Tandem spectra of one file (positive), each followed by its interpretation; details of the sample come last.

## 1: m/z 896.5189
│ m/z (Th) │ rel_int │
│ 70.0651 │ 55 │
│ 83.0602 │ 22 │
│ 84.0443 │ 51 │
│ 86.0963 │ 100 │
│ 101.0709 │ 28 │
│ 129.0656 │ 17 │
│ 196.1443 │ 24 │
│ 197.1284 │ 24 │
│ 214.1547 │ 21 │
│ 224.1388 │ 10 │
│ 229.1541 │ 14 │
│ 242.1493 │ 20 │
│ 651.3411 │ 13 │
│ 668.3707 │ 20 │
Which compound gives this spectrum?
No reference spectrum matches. No formula scored well. Low-mass fragments fit 129.0656 C5H9N2O2+, 101.0709 C4H9N2O+, 86.0963 C5H12N+, 84.0443 C4H6NO+, 83.0602 C4H7N2+, 70.0651 C4H8N+. Often a marker: 86.0963 (leucine or isoleucine immonium), 84.0443 (glutamate or glutamine fragment), 70.0651 (proline immonium); isomers are possible. It comes off at 258 s.

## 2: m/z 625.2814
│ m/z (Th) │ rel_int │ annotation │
│ 70.0651 │ 36 │ C4H8N+ │
│ 72.0807 │ 42 │ C4H10N+ │
│ 84.0442 │ 16 │ C4H6NO+ │
│ 86.0963 │ 88 │ C5H12N+ │
│ 87.0552 │ 15 │ C3H7N2O+ │
│ 110.0713 │ 20 │ C5H8N3+ │
│ 120.0807 │ 100 │ C8H10N+ │
│ 136.0756 │ 19 │ C8H10NO+ │
│ 144.0804 │ 15 │ C10H10N+ │
│ 162.0912 │ 21 │ C10H12NO+ │
│ 207.1126 │ 77 │ C11H15N2O2+ │
│ 235.1071 │ 20 │ C12H15N2O3+ │
│ 407.1554 │ 18 │  │
│ 520.2390 │ 15 │ C24H34N5O8+ │
Annotation?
Tentative composition C27H41N6O11+. It comes off at 235 s.

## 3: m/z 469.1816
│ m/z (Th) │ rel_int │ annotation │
│ 69.0335 │ 11 │ C4H5O+ │
│ 70.0650 │ 10 │ C4H8N+ │
│ 81.0334 │ 25 │ C5H5O+ │
│ 84.0807 │ 14 │ C5H10N+ │
│ 99.0439 │ 12 │ C5H7O2+ │
│ 109.0285 │ 10 │ C6H5O2+ │
│ 147.0917 │ 11 │ C9H11N2+ │
│ 175.0865 │ 12 │ C10H11N2O+ │
│ 191.0813 │ 100 │ C10H11N2O2+ │
│ 307.1287 │ 33 │ C15H19N2O5+ │
│ 325.1389 │ 36 │ C15H21N2O6+ │
│ 415.1492 │ 11 │ C21H23N2O7+ │
│ 433.1609 │ 13 │ C21H25N2O8+ │
│ 451.1706 │ 13 │ C21H27N2O9+ │
Annotation?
Tentative composition C21H29N2O10+. It comes off at 252 s.

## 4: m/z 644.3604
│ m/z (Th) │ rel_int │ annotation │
│ 70.0651 │ 100 │ C4H8N+ │
│ 72.0808 │ 9 │ C4H10N+ │
│ 84.0443 │ 7 │ C4H6NO+ │
│ 86.0963 │ 47 │ C5H12N+ │
│ 110.0712 │ 10 │ C5H8N3+ │
│ 120.0806 │ 9 │ C8H10N+ │
│ 127.0865 │ 15 │ C6H11N2O+ │
│ 155.0813 │ 34 │ C7H11N2O2+ │
│ 172.1076 │ 7 │ C7H14N3O2+ │
│ 398.2388 │ 8 │  │
│ 426.2337 │ 17 │  │
│ 486.2914 │ 7 │ C22H40N5O7+ │
│ 539.3173 │ 8 │ C25H43N6O7+ │
│ 644.3582 │ 17 │ precursor │
What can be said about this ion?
C28H50N7O10+; most likely C28H49N7O10 as [M+H]+. No structure assigned. This scan alone may not settle the call. It comes off at 240 s.

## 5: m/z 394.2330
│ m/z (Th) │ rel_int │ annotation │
│ 72.0807 │ 11 │ C4H10N+ │
│ 86.0963 │ 40 │ C5H12N+ │
│ 119.0491 │ 10 │ C8H7O+ │
│ 120.0807 │ 8 │ C8H10N+ │
│ 136.0756 │ 100 │ C8H10NO+ │
│ 231.1698 │ 5 │ C11H23N2O3+ │
│ 235.1439 │ 6 │ C13H19N2O2+ │
│ 249.1593 │ 33 │ C14H21N2O2+ │
│ 263.1387 │ 4 │  │
│ 277.1541 │ 14 │ C15H21N2O3+ │
Best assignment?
Tentatively Tyr-Leu-Val, CC(C)CC(NC(=O)C(N)Cc1ccc(O)cc1)C(=O)NC(C(=O)O)C(C)C or a related isomer (C20H31N3O5, [M+H]+). Likely class: Carboxylic acids and derivatives. It comes off at 240 s.
Structure candidates for C20H31N3O5 [M+H]+, most likely first: Tyr-Leu-Val, CC(C)CC(NC(=O)C(N)Cc1ccc(O)cc1)C(=O)NC(C(=O)O)C(C)C (0.35); Tyr-Ile-Val, CCC(C)C(NC(=O)C(N)Cc1ccc(O)cc1)C(=O)NC(C(=O)O)C(C)C (0.05); Tyr-Val-Leu, CC(C)CC(NC(=O)C(NC(=O)C(N)Cc1ccc(O)cc1)C(C)C)C(=O)O (0.04); not listed (0.56)

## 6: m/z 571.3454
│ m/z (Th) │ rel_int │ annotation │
│ 70.0651 │ 100 │ C4H8N+ │
│ 72.0807 │ 32 │ C4H10N+ │
│ 74.0598 │ 10 │ C3H8NO+ │
│ 84.0806 │ 9 │ C5H10N+ │
│ 86.0963 │ 15 │ C5H12N+ │
│ 101.0708 │ 8 │ C4H9N2O+ │
│ 120.0807 │ 8 │ C8H10N+ │
│ 145.0970 │ 23 │ C6H13N2O2+ │
│ 173.0920 │ 30 │ C7H13N2O3+ │
│ 229.1543 │ 64 │ C11H21N2O3+ │
│ 272.1601 │ 13 │ C12H22N3O4+ │
│ 300.1910 │ 9 │ C14H26N3O4+ │
│ 343.1967 │ 11 │ C15H27N4O5+ │
│ 344.1801 │ 5 │  │
Which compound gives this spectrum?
C26H47N6O8+; most likely C26H46N6O8 as [M+H]+. No structure assigned. It comes off at 241 s.

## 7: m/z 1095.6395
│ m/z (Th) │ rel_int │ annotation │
│ 70.0651 │ 100 │ C4H8N+ │
│ 74.0600 │ 9 │ C3H8NO+ │
│ 84.0807 │ 13 │ C5H10N+ │
│ 86.0963 │ 90 │ C5H12N+ │
│ 129.1022 │ 9 │ C6H13N2O+ │
│ 147.1126 │ 9 │ C6H15N2O2+ │
│ 183.1489 │ 23 │ C10H19N2O+ │
│ 199.1803 │ 15 │ C11H23N2O+ │
│ 203.1028 │ 9 │  │
│ 211.1440 │ 15 │ C11H19N2O2+ │
│ 227.1751 │ 10 │ C12H23N2O2+ │
│ 231.0973 │ 11 │ C9H15N2O5+ │
│ 244.1652 │ 23 │ C11H22N3O3+ │
│ 1095.6365 │ 21 │ precursor │
Which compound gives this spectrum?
Tentative composition C50H87N12O15+. Likely class: Polypeptides. It comes off at 236 s.

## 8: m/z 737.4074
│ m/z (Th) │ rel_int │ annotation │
│ 70.0651 │ 24 │ C4H8N+ │
│ 72.0807 │ 56 │ C4H10N+ │
│ 84.0443 │ 13 │ C4H6NO+ │
│ 86.0963 │ 100 │ C5H12N+ │
│ 102.0549 │ 7 │ C4H8NO2+ │
│ 110.0710 │ 9 │ C5H8N3+ │
│ 136.0757 │ 41 │ C8H10NO+ │
│ 185.1648 │ 35 │ C10H21N2O+ │
│ 213.1596 │ 24 │ C11H21N2O2+ │
│ 215.1393 │ 7 │ C10H19N2O3+ │
│ 265.1170 │ 8 │  │
│ 342.2024 │ 14 │ C16H28N3O5+ │
│ 505.2651 │ 14 │  │
│ 618.3517 │ 9 │  │
Best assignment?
C35H57N6O11+; most likely C35H56N6O11 as [M+H]+. No structure assigned. It comes off at 254 s.

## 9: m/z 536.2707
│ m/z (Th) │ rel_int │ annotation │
│ 70.0651 │ 56 │ C4H8N+ │
│ 83.0603 │ 25 │ C4H7N2+ │
│ 84.0443 │ 84 │ C4H6NO+ │
│ 86.0963 │ 100 │ C5H12N+ │
│ 101.0709 │ 64 │ C4H9N2O+ │
│ 120.0807 │ 77 │ C8H10N+ │
│ 124.0869 │ 19 │ C6H10N3+ │
│ 197.1283 │ 23 │ C10H17N2O2+ │
│ 276.1335 │ 25 │ C14H18N3O3+ │
│ 277.1177 │ 24 │ C14H17N2O4+ │
│ 286.0786 │ 22 │ C9H12N5O6+ │
│ 287.0818 │ 21 │ C18H11N2O2+ │
│ 294.1445 │ 21 │ C14H20N3O4+ │
│ 353.1813 │ 22 │ C16H25N4O5+ │
Best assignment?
C25H38N5O8+; most likely C25H37N5O8 as [M+H]+. No structure assigned. It comes off at 252 s.
Structure candidates for C25H37N5O8 [M+H]+, most likely first: CC(C)CC(NC(=O)C(N)CCC(=O)O)C(=O)NC(CCC(N)=O)C(=O)NC(Cc1ccccc1)C(=O)O (in silico) (0.15); not listed (0.85)

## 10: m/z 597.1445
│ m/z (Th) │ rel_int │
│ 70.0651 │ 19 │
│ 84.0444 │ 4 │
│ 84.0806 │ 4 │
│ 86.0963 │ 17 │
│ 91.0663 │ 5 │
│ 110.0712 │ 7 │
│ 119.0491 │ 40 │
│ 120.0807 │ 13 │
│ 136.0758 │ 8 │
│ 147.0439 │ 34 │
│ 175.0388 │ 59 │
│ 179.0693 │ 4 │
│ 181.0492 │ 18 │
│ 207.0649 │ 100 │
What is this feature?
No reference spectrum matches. No formula scored well. Low-mass fragments fit 136.0758 C8H10NO+, 120.0807 C8H10N+, 110.0712 C5H8N3+, 86.0963 C5H12N+, 70.0651 C4H8N+. Often a marker: 86.0963 (leucine or isoleucine immonium), 70.0651 (proline immonium); isomers are possible. It comes off at 238 s.

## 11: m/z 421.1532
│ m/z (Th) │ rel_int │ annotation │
│ 70.0650 │ 3 │  │
│ 72.0807 │ 2 │  │
│ 79.0541 │ 2 │  │
│ 86.0962 │ 5 │ C5H12N+ │
│ 89.0709 │ 2 │  │
│ 106.0650 │ 100 │ C7H8N+ │
│ 114.0007 │ 4 │  │
│ 114.0370 │ 4 │  │
│ 160.0424 │ 6 │ C6H10NO2S+ │
│ 174.0547 │ 4 │ C10H8NO2+ │
│ 177.1020 │ 39 │ C10H13N2O+ │
│ 192.0475 │ 3 │  │
│ 205.0969 │ 14 │ C11H13N2O2+ │
│ 350.1161 │ 11 │ C16H20N3O4S+ │
What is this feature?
Tentatively CC(N)C(=O)NC(C(=O)NC1C(=O)N2C1SC(C)(C)C2C(=O)O)c1ccccc1 or a related isomer (C19H24N4O5S, [M+H]+). Likely class: Peptidomimetics. It comes off at 244 s.
Structure candidates for C19H24N4O5S [M+H]+, most likely first: CC(N)C(=O)NC(C(=O)NC1C(=O)N2C1SC(C)(C)C2C(=O)O)c1ccccc1 (0.56); CNCC(=O)NC(C(=O)NC1C(=O)N2C1SC(C)(C)C2C(=O)O)c1ccccc1 (in silico) (0.08); not listed (0.36)

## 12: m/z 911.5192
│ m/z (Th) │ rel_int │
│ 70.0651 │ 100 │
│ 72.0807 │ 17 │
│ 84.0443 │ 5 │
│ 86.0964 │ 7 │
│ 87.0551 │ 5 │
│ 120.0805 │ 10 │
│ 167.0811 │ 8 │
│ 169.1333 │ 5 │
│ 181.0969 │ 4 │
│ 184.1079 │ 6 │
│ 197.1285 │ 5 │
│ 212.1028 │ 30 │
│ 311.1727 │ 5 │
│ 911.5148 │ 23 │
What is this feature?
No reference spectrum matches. No formula scored well. Low-mass fragments fit 167.0811 C8H11N2O2+, 120.0805 C8H10N+, 86.0964 C5H12N+, 84.0443 C4H6NO+, 72.0807 C4H10N+, 70.0651 C4H8N+. Often a marker: 70.0651 (proline immonium); isomers are possible. It comes off at 252 s.

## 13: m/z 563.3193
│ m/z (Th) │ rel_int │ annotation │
│ 70.0651 │ 25 │ C4H8N+ │
│ 72.0807 │ 23 │ C4H10N+ │
│ 86.0963 │ 69 │ C5H12N+ │
│ 102.0547 │ 8 │ C4H8NO2+ │
│ 118.0860 │ 15 │ C5H12NO2+ │
│ 120.0807 │ 100 │ C8H10N+ │
│ 129.0658 │ 8 │ C5H9N2O2+ │
│ 129.1020 │ 14 │ C6H13N2O+ │
│ 175.1074 │ 14 │ C7H15N2O3+ │
│ 233.1646 │ 22 │ C14H21N2O+ │
│ 261.1591 │ 18 │ C15H21N2O2+ │
│ 303.1658 │ 17 │ C12H23N4O5+ │
│ 332.1963 │ 10 │ C18H26N3O3+ │
│ 563.3163 │ 13 │ precursor │
Best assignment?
C27H43N6O7+; most likely C27H42N6O7 as [M+H]+. No structure assigned. Likely class: Carboxylic acids and derivatives. This scan alone may not settle the call. It comes off at 248 s.
Structure candidates for C27H42N6O7 [M+H]+, most likely first: CC(NC(=O)C(NC(=O)C(NC(=O)C(C)NC(=O)C(Cc1ccccc1)NC(=O)CN)C(C)C)C(C)C)C(=O)O (in silico) (0.12); not listed (0.88)

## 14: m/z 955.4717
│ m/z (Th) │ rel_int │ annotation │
│ 60.0446 │ 8 │ C2H6NO+ │
│ 70.0651 │ 100 │ C4H8N+ │
│ 72.0807 │ 10 │ C4H10N+ │
│ 84.0443 │ 17 │ C4H6NO+ │
│ 102.0548 │ 21 │ C4H8NO2+ │
│ 131.0814 │ 20 │ C5H11N2O2+ │
│ 141.1021 │ 33 │ C7H13N2O+ │
│ 159.0763 │ 15 │ C6H11N2O3+ │
│ 169.0603 │ 7 │ C7H9N2O3+ │
│ 169.0970 │ 42 │ C8H13N2O2+ │
│ 215.1387 │ 15 │ C10H19N2O3+ │
│ 268.1650 │ 7 │ C13H22N3O3+ │
│ 482.2963 │ 10 │  │
│ 741.3392 │ 38 │  │
Identity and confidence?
Tentative composition C44H68N8NaO14+. Another ion of the same compound would help confirm this. It comes off at 239 s.

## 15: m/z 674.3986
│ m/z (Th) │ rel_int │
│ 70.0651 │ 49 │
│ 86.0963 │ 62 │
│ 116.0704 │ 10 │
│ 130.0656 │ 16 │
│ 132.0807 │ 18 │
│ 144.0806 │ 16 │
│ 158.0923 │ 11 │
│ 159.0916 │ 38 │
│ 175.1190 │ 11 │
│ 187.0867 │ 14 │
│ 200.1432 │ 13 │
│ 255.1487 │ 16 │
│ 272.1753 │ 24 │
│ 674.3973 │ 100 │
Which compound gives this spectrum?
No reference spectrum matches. No formula scored well. Low-mass fragments fit 159.0916 C10H11N2+, 158.0923 C6H12N3O2+, 144.0806 C10H10N+, 132.0807 C9H10N+, 130.0656 C9H8N+, 116.0704 C5H10NO2+, 86.0963 C5H12N+, 70.0651 C4H8N+. Often a marker: 159.0916 (tryptophan immonium), 130.0656 (indole methylene), 86.0963 (leucine or isoleucine immonium); isomers are possible. It comes off at 242 s.

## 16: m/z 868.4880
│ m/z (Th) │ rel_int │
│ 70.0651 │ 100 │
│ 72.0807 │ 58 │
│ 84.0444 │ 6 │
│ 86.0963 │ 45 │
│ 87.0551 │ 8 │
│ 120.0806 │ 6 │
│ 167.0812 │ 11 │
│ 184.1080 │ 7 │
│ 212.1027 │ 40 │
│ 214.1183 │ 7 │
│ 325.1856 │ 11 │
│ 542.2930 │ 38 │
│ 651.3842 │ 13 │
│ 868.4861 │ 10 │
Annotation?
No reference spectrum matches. No formula scored well. Low-mass fragments fit 167.0812 C8H11N2O2+, 120.0806 C8H10N+, 87.0551 C3H7N2O+, 86.0963 C5H12N+, 84.0444 C4H6NO+, 72.0807 C4H10N+, 70.0651 C4H8N+. Often a marker: 86.0963 (leucine or isoleucine immonium), 70.0651 (proline immonium); isomers are possible. It comes off at 259 s.

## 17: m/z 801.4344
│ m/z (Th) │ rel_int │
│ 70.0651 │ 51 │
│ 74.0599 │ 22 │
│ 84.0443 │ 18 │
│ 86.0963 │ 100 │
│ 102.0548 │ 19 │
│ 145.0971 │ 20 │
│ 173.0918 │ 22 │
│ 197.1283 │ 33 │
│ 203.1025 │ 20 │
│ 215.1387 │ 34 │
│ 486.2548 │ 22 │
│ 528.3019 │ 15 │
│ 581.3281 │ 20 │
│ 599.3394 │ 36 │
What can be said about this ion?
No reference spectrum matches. No formula scored well. Low-mass fragments fit 173.0918 C7H13N2O3+, 145.0971 C6H13N2O2+, 102.0548 C4H8NO2+, 86.0963 C5H12N+, 84.0443 C4H6NO+, 74.0599 C3H8NO+, 70.0651 C4H8N+. Often a marker: 86.0963 (leucine or isoleucine immonium), 84.0443 (glutamate or glutamine fragment), 70.0651 (proline immonium); isomers are possible. It comes off at 239 s.

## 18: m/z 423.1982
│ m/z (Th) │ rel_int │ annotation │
│ 84.0807 │ 100 │ C5H10N+ │
│ 86.0963 │ 8 │ C5H12N+ │
│ 95.0855 │ 26 │ C7H11+ │
│ 106.0651 │ 13 │ C7H8N+ │
│ 120.0807 │ 17 │ C8H10N+ │
│ 123.0803 │ 59 │ C8H11O+ │
│ 129.1021 │ 16 │ C6H13N2O+ │
│ 187.0784 │ 16 │ C9H15O2S+ │
│ 235.0818 │ 19 │ C10H19O2S2+ │
│ 254.1570 │ 12 │ C14H24NOS+ │
│ 318.1551 │ 34 │ C15H28NO2S2+ │
│ 359.1991 │ 14 │ C17H31N2O4S+ │
│ 405.1873 │ 15 │ C18H33N2O4S2+ │
│ 423.1983 │ 33 │ precursor │
Best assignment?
C18H35N2O5S2+; most likely C18H34N2O5S2 as [M+H]+. No structure assigned. Likely class: Carboxylic acids and derivatives. It comes off at 248 s.

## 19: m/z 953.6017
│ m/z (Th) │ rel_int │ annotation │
│ 70.0651 │ 100 │ C4H8N+ │
│ 84.0443 │ 7 │ C4H6NO+ │
│ 84.0807 │ 14 │ C5H10N+ │
│ 86.0963 │ 91 │ C5H12N+ │
│ 102.0548 │ 10 │ C4H8NO2+ │
│ 127.0866 │ 18 │ C6H11N2O+ │
│ 129.1021 │ 8 │ C6H13N2O+ │
│ 147.1125 │ 8 │ C6H15N2O2+ │
│ 155.0815 │ 42 │ C7H11N2O2+ │
│ 199.1805 │ 18 │ C11H23N2O+ │
│ 256.1284 │ 6 │ C11H18N3O4+ │
│ 284.1237 │ 25 │ C12H18N3O5+ │
│ 614.3509 │ 16 │  │
│ 953.6025 │ 60 │ precursor │
What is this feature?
C45H81N10O12+; most likely C45H80N10O12 as [M+H]+. No structure assigned. It comes off at 259 s.

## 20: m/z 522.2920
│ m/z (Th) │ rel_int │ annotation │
│ 70.0651 │ 89 │ C4H8N+ │
│ 72.0807 │ 23 │ C4H10N+ │
│ 86.0963 │ 70 │ C5H12N+ │
│ 110.0711 │ 9 │ C5H8N3+ │
│ 116.0702 │ 8 │ C5H10NO2+ │
│ 119.0487 │ 9 │ C8H7O+ │
│ 120.0808 │ 43 │ C8H10N+ │
│ 136.0756 │ 100 │ C8H10NO+ │
│ 143.1177 │ 21 │ C7H15N2O+ │
│ 171.1120 │ 11 │ C8H15N2O2+ │
│ 187.1076 │ 15 │ C8H15N2O3+ │
│ 221.0916 │ 8 │ C11H13N2O3+ │
│ 352.1852 │ 12 │ C17H26N3O5+ │
│ 363.2165 │ 6 │  │
What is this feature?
Tentative composition C25H40N5O7+. Another ion of the same compound would help confirm this. It comes off at 257 s.

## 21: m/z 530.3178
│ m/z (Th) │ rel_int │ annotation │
│ 70.0651 │ 18 │ C4H8N+ │
│ 72.0807 │ 92 │ C4H10N+ │
│ 86.0963 │ 100 │ C5H12N+ │
│ 120.0807 │ 8 │ C8H10N+ │
│ 132.1020 │ 10 │ C6H14NO2+ │
│ 136.0757 │ 13 │ C8H10NO+ │
│ 159.0764 │ 15 │ C6H11N2O3+ │
│ 185.1648 │ 24 │ C10H21N2O+ │
│ 187.0710 │ 16 │ C7H11N2O4+ │
│ 213.1599 │ 14 │ C11H21N2O2+ │
│ 318.1655 │ 8 │ C13H24N3O6+ │
│ 328.1858 │ 18 │ C15H26N3O5+ │
│ 399.2220 │ 13 │ C18H31N4O6+ │
│ 530.3206 │ 7 │ precursor │
Which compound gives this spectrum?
C24H44N5O8+; most likely C24H43N5O8 as [M+H]+. No structure assigned. It comes off at 252 s.

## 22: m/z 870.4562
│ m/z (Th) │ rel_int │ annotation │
│ 70.0651 │ 100 │ C4H8N+ │
│ 72.0807 │ 6 │ C4H10N+ │
│ 84.0443 │ 12 │ C4H6NO+ │
│ 86.0963 │ 13 │ C5H12N+ │
│ 101.0708 │ 5 │ C4H9N2O+ │
│ 110.0713 │ 5 │ C5H8N3+ │
│ 185.0919 │ 9 │ C8H13N2O3+ │
│ 186.0874 │ 4 │ C7H12N3O3+ │
│ 213.0867 │ 19 │ C9H13N2O4+ │
│ 270.1077 │ 9 │ C11H16N3O5+ │
│ 287.1345 │ 9 │ C11H19N4O5+ │
│ 398.1666 │ 10 │  │
│ 497.2364 │ 5 │  │
│ 628.3295 │ 17 │  │
What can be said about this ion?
C38H64N9O14+; most likely C38H63N9O14 as [M+H]+. No structure assigned. It comes off at 251 s.

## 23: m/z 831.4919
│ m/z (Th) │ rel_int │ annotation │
│ 60.0445 │ 17 │ C2H6NO+ │
│ 70.0651 │ 24 │ C4H8N+ │
│ 84.0443 │ 18 │ C4H6NO+ │
│ 86.0963 │ 59 │ C5H12N+ │
│ 102.0548 │ 40 │ C4H8NO2+ │
│ 116.0705 │ 24 │ C5H10NO2+ │
│ 143.0813 │ 10 │ C6H11N2O2+ │
│ 171.0762 │ 44 │ C7H11N2O3+ │
│ 175.1188 │ 17 │ C6H15N4O2+ │
│ 189.0868 │ 10 │ C7H13N2O4+ │
│ 199.1804 │ 9 │ C11H23N2O+ │
│ 300.1185 │ 24 │ C12H18N3O6+ │
│ 318.1292 │ 11 │ C12H20N3O7+ │
│ 831.4916 │ 100 │ precursor │
What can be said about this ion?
Tentative composition C36H67N10O12+. It comes off at 237 s.

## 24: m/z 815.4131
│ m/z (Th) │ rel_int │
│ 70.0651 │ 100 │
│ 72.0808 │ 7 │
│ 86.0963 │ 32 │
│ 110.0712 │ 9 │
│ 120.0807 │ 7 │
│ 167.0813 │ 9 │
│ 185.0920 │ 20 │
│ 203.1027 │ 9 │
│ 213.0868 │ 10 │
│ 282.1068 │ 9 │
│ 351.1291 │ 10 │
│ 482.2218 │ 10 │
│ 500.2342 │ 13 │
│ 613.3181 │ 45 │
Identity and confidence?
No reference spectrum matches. No formula scored well. Low-mass fragments fit 167.0813 C8H11N2O2+, 120.0807 C8H10N+, 110.0712 C5H8N3+, 86.0963 C5H12N+, 72.0808 C4H10N+, 70.0651 C4H8N+. Often a marker: 86.0963 (leucine or isoleucine immonium), 70.0651 (proline immonium); isomers are possible. It comes off at 253 s.

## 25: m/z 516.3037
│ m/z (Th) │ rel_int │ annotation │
│ 60.0445 │ 6 │ C2H6NO+ │
│ 70.0651 │ 99 │ C4H8N+ │
│ 72.0807 │ 7 │ C4H10N+ │
│ 84.0444 │ 2 │  │
│ 84.0806 │ 2 │  │
│ 86.0963 │ 68 │ C5H12N+ │
│ 87.0552 │ 4 │ C3H7N2O+ │
│ 110.0712 │ 2 │  │
│ 128.1070 │ 3 │  │
│ 173.1283 │ 32 │ C8H17N2O2+ │
│ 201.1231 │ 19 │ C9H17N2O3+ │
│ 203.1024 │ 100 │ C8H15N2O4+ │
│ 314.2069 │ 6 │ C15H28N3O4+ │
│ 316.1860 │ 6 │ C14H26N3O5+ │
What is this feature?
C23H42N5O8+; most likely C23H41N5O8 as [M+H]+. No structure assigned. It comes off at 246 s.

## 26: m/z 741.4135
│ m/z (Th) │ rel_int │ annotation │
│ 70.0651 │ 100 │ C4H8N+ │
│ 72.0807 │ 9 │ C4H10N+ │
│ 84.0443 │ 7 │ C4H6NO+ │
│ 86.0963 │ 20 │ C5H12N+ │
│ 101.0708 │ 7 │ C4H9N2O+ │
│ 183.1488 │ 4 │ C10H19N2O+ │
│ 185.0918 │ 8 │ C8H13N2O3+ │
│ 213.0867 │ 15 │ C9H13N2O4+ │
│ 270.1078 │ 8 │ C11H16N3O5+ │
│ 287.1341 │ 9 │  │
│ 398.1665 │ 6 │  │
│ 511.2507 │ 5 │ C22H35N6O8+ │
│ 610.3196 │ 8 │  │
│ 741.4124 │ 51 │ precursor │
Identity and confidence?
Tentative composition C33H57N8O11+. This scan alone may not settle the call. It comes off at 247 s.

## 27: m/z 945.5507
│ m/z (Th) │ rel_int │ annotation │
│ 70.0651 │ 100 │ C4H8N+ │
│ 72.0807 │ 40 │ C4H10N+ │
│ 86.0963 │ 32 │ C5H12N+ │
│ 120.0807 │ 95 │ C8H10N+ │
│ 143.1178 │ 22 │ C7H15N2O+ │
│ 157.0970 │ 17 │ C7H13N2O2+ │
│ 158.0924 │ 8 │ C6H12N3O2+ │
│ 167.0813 │ 20 │ C8H11N2O2+ │
│ 171.1126 │ 12 │ C8H15N2O2+ │
│ 175.1189 │ 10 │ C6H15N4O2+ │
│ 185.0919 │ 24 │ C8H13N2O3+ │
│ 280.1654 │ 8 │ C14H22N3O3+ │
│ 298.1757 │ 7 │ C14H24N3O4+ │
│ 945.5502 │ 59 │ precursor │
Identity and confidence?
Tentative composition C44H73N12O11+. Likely class: Polypeptides. It comes off at 254 s.

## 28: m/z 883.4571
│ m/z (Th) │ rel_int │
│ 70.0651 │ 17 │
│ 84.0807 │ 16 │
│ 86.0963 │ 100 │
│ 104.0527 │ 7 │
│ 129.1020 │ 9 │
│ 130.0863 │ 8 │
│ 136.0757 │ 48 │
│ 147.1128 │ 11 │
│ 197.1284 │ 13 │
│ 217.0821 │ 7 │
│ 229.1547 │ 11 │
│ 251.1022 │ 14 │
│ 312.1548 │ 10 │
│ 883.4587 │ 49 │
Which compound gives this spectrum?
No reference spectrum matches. No formula scored well. Low-mass fragments fit 147.1128 C6H15N2O2+, 136.0757 C8H10NO+, 130.0863 C6H12NO2+, 129.1020 C6H13N2O+, 86.0963 C5H12N+, 84.0807 C5H10N+, 70.0651 C4H8N+. Often a marker: 136.0757 (tyrosine immonium), 86.0963 (leucine or isoleucine immonium), 84.0807 (lysine or pipecolate immonium); isomers are possible. It comes off at 234 s.

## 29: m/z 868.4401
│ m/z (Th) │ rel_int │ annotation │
│ 70.0651 │ 100 │ C4H8N+ │
│ 72.0807 │ 11 │ C4H10N+ │
│ 84.0442 │ 10 │ C4H6NO+ │
│ 102.0548 │ 18 │ C4H8NO2+ │
│ 141.1020 │ 33 │ C7H13N2O+ │
│ 155.0812 │ 5 │ C7H11N2O2+ │
│ 169.0969 │ 46 │ C8H13N2O2+ │
│ 173.0918 │ 13 │ C7H13N2O3+ │
│ 201.0867 │ 12 │ C8H13N2O4+ │
│ 215.1386 │ 14 │ C10H19N2O3+ │
│ 258.1079 │ 5 │ C10H16N3O5+ │
│ 268.1649 │ 10 │ C13H22N3O3+ │
│ 482.2965 │ 7 │  │
│ 654.3075 │ 46 │ C28H44N7O11+ │
Identity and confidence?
C38H62N9O14+; most likely C38H61N9O14 as [M+H]+. No structure assigned. Likely class: Polypeptides. It comes off at 239 s.

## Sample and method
Species: Mus musculus
Acquired on: Q Exactive
Material: cecum
Extract: 70% methanol
Dataset: BAAT knockout mouse metabolome
Tags: Mouse, bile acid, BAAT
